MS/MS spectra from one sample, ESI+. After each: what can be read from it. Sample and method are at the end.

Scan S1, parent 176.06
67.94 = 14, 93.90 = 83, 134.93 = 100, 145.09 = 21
Reads as inorganic or metal-containing ion. This scan alone may not settle the call. RT = 17.2 min

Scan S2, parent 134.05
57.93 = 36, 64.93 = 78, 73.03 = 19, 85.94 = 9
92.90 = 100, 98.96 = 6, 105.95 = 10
Reads as inorganic or metal-containing ion. This scan alone may not settle the call. RT = 17.2 min

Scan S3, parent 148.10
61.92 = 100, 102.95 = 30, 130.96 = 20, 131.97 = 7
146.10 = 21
Reads as inorganic or metal-containing ion. This scan alone may not settle the call. RT = 17.2 min

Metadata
Instrument: ABI Sciex 5600 TripleTOF
Run type: standard
Run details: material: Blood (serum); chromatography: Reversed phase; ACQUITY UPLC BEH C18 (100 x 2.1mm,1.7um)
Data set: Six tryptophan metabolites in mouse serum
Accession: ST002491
